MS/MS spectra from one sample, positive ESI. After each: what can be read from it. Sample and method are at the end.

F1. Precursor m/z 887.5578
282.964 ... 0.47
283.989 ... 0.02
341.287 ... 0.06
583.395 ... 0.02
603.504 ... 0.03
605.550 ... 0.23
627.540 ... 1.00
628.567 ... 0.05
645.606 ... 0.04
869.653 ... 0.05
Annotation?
Tentative composition C47H84O13P+. This scan alone may not settle the call. RT 58.0 min.

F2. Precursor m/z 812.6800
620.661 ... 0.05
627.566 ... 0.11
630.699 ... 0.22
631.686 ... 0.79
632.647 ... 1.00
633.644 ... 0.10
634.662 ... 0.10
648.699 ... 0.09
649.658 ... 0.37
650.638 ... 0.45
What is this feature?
Tentative composition C48H92NO8+. The selected precursor is its M+2 isotope peak. RT 57.2 min.

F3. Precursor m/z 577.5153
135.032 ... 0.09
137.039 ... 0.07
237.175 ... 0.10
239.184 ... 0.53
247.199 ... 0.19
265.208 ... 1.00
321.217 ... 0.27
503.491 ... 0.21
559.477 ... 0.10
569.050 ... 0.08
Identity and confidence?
Ion formula C37H69O4+; adduct and structure open. This scan alone may not settle the call. RT 57.7 min.

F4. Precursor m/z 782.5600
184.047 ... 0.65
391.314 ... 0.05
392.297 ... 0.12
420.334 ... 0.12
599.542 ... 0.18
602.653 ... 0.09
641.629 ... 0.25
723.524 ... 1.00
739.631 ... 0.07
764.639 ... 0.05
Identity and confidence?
Tentative composition C42H82NNaO8P+. This scan alone may not settle the call. RT 57.4 min.

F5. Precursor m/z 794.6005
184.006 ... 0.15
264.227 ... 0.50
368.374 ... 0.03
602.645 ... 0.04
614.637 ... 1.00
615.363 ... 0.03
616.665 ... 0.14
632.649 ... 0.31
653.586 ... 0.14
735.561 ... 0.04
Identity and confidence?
Ion formula C46H85NO7P+; adduct and structure open. This scan alone may not settle the call. RT 58.1 min.

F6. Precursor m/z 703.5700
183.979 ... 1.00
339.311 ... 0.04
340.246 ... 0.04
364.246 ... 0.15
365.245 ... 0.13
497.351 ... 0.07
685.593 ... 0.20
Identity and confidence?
Formula candidates: C39H80N2O6P+ (71% of fragment height). If right, neutral C39H79N2O6P, [M+H]+. RT 58.8 min.

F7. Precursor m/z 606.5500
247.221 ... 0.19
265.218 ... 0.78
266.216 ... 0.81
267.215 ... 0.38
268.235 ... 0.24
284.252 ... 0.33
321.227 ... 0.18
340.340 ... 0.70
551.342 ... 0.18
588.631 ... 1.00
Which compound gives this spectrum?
Tentative composition C39H73O4+. The selected precursor is its M+1 isotope peak. RT 59.1 min.

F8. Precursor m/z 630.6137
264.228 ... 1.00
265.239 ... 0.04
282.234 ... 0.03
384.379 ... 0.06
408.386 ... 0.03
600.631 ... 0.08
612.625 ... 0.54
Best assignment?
Tentative composition C42H80NO2+. This scan alone may not settle the call. Some main peaks are unassigned, so the spectrum may be mixed. RT 57.3 min.

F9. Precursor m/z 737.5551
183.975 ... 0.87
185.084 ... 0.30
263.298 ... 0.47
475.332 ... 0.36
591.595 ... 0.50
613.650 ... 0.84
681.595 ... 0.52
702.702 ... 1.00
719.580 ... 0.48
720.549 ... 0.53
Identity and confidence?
Tentative composition C42H78N2O6P+. This scan alone may not settle the call. RT 58.5 min.

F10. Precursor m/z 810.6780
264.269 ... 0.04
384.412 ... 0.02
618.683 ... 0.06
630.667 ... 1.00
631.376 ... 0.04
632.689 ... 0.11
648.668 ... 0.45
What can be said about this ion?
Ion formula C48H92NO8+; adduct and structure open. This scan alone may not settle the call. RT 57.2 min.

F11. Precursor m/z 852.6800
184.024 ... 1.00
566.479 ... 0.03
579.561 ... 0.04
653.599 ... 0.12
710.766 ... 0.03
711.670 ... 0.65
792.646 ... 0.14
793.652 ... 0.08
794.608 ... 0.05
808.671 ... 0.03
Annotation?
Tentative composition C50H95NO7P+. This scan alone may not settle the call. RT 58.0 min.

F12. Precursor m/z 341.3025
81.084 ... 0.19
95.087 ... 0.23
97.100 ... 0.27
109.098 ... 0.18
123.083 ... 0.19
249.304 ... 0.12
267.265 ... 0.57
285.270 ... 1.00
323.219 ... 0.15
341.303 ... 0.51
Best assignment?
Ion formula C21H41O3+; adduct and structure open. This scan alone may not settle the call. Some main peaks are unassigned, so the spectrum may be mixed. RT 57.4 min.

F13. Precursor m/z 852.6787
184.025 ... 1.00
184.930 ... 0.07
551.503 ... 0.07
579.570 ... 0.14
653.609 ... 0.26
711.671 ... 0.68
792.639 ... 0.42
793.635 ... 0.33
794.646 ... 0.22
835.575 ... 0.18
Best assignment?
Tentative composition C50H95NO7P+. This scan alone may not settle the call. RT 57.0 min.

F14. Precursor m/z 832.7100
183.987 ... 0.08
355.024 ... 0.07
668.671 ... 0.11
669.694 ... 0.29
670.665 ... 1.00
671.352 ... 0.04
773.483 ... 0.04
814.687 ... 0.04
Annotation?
Tentative composition C48H96NO9+. The selected precursor is its M+2 isotope peak. Confidence 0.51. RT 58.4 min.

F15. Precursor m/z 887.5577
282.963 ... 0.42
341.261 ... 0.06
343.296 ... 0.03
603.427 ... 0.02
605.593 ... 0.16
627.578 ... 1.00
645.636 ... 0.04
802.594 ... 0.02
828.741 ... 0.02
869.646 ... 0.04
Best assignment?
Tentative composition C47H84O13P+. Another ion of the same compound would help confirm this. RT 56.9 min.

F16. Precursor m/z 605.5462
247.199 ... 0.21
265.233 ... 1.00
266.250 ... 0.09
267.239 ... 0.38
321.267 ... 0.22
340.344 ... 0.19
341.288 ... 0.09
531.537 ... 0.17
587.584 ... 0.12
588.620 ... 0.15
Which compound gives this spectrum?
Ion formula C39H73O4+; adduct and structure open. This scan alone may not settle the call. RT 59.4 min.

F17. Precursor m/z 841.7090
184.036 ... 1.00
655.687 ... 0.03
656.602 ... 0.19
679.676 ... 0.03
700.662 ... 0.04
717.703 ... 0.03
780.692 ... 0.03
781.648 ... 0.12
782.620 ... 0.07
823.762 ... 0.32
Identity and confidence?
Tentatively the lipid SM 44:2;O2 (C49H97N2O6P, [M+H]+). This scan alone may not settle the call. Confidence 0.67. RT 58.3 min.
Annotated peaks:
184.036 C4H11NO5P+

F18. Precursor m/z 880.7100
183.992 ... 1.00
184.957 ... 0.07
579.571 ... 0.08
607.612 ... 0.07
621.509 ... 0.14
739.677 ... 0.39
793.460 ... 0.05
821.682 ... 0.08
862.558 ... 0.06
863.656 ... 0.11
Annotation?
Tentative composition C52H99NO7P+. RT 59.1 min.

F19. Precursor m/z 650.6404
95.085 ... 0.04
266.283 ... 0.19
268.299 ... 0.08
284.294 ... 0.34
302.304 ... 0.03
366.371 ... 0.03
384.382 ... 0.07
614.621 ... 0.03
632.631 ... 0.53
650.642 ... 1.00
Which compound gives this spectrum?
Tentatively the lipid Cer 42:1;O2 (C42H83NO3, [M+H]+). Confidence 0.51. RT 58.4 min.
Annotated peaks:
95.085 C7H11+
266.283 C18H36N+
268.299 C18H38N+
284.294 C18H38NO+
302.304 C18H40NO2+
366.371 C24H48NO+
384.382 C24H50NO2+
614.621 C42H80NO+
632.631 C42H82NO2+
650.642 C42H84NO3+ precursor

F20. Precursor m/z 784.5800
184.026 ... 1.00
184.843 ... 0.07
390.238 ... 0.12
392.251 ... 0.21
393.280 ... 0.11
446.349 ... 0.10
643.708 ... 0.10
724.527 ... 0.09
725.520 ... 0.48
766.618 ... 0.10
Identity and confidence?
Tentative composition C44H83NO8P+. Some main peaks are unassigned, so the spectrum may be mixed. RT 59.3 min.

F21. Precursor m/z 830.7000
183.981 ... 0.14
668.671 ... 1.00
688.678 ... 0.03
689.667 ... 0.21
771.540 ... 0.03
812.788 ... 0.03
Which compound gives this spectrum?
Tentative composition C48H96NO9+. This scan alone may not settle the call. RT 58.1 min.

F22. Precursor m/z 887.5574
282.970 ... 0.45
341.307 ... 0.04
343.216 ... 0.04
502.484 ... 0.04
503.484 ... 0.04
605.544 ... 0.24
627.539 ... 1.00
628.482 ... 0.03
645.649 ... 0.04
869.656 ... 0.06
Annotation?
Tentative composition C47H84O13P+. This scan alone may not settle the call. RT 59.0 min.

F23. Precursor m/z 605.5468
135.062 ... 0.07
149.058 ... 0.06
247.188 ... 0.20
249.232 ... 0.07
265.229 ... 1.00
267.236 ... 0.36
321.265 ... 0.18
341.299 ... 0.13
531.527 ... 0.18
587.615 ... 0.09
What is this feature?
Tentative composition C39H73O4+. This scan alone may not settle the call. RT 57.6 min.

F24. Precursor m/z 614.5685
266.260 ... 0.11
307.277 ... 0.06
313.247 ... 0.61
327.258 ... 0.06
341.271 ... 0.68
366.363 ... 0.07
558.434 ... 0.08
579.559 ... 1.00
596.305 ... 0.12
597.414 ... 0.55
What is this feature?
Tentative composition C37H76NO5+. RT 57.3 min.

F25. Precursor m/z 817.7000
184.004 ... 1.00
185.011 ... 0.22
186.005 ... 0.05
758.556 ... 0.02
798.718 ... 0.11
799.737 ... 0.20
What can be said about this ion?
Tentative composition C47H96N2O6P+. The selected precursor is its M+2 isotope peak. RT 57.9 min.

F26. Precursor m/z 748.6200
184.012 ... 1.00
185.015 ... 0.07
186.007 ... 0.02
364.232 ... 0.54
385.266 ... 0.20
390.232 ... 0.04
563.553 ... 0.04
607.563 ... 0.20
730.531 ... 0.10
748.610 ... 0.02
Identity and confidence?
Formula candidates: C42H87NO7P+ (68% of fragment height). RT 59.5 min.

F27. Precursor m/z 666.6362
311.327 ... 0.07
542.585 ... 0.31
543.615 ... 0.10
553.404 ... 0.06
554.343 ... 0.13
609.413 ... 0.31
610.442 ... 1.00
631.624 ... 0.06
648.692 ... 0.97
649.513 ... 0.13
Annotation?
Tentative composition C42H84NO4+. This scan alone may not settle the call. Some main peaks are unassigned, so the spectrum may be mixed. RT 59.5 min.

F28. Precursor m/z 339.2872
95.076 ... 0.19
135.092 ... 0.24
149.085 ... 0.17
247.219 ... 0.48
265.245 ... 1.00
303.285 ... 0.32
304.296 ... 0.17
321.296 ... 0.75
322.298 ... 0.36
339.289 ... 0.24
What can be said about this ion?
Ion formula C21H39O3+; adduct and structure open. This scan alone may not settle the call. Some main peaks are unassigned, so the spectrum may be mixed. RT 57.0 min.

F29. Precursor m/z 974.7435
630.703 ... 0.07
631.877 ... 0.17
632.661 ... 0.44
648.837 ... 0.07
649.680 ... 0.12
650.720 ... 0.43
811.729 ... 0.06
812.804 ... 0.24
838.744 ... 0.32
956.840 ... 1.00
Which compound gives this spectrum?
Tentative composition C54H104NO13+. This scan alone may not settle the call. Some main peaks are unassigned, so the spectrum may be mixed. RT 56.7 min.

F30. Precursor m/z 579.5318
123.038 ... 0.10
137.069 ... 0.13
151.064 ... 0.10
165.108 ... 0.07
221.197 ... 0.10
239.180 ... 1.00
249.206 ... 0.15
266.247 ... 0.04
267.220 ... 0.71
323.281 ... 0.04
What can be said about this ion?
Ion formula C37H71O4+; adduct and structure open. This scan alone may not settle the call. RT 57.2 min.

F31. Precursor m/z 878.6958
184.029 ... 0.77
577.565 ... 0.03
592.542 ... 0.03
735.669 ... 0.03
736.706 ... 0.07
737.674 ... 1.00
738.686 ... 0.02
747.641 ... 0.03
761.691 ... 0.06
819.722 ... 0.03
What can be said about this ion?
Tentative composition C52H97NO7P+. This scan alone may not settle the call. Confidence 0.69. RT 57.9 min.
Annotated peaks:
737.674 C50H89O3+
761.691 C49H94O3P+

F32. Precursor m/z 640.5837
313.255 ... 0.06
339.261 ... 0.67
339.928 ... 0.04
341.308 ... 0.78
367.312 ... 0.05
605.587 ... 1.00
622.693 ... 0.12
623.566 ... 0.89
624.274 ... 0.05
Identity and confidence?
Ion formula C39H78NO5+; adduct and structure open. This scan alone may not settle the call. Some main peaks are unassigned, so the spectrum may be mixed. RT 57.0 min.

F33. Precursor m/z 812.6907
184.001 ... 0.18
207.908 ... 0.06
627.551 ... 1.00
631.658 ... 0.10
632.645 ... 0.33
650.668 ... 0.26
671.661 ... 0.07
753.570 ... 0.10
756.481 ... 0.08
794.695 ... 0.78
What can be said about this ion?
Tentative composition C48H94NO8+. This scan alone may not settle the call. Confidence 0.78. RT 58.2 min.
Annotated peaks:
627.551 C38H75O6+
650.668 C47H86+•

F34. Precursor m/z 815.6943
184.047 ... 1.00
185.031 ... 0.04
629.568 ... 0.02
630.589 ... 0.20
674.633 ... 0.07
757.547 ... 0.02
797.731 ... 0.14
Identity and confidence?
Tentative composition C47H96N2O6P+. RT 57.5 min.

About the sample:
Organism: Homo sapiens
Mass spectrometer: LTQ Orbitrap Velos
Study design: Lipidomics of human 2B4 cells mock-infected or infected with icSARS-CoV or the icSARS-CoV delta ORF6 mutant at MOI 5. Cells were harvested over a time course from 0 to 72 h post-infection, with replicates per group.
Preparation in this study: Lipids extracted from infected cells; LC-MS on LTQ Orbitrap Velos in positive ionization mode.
Sample: time: 12 h post-infection; treatment: icSARS-CoV infection; strain: 2B4; material: cells; dose: MOI 5; method: lipidomics, positive ionization, LTQ Orbitrap Velos
Title: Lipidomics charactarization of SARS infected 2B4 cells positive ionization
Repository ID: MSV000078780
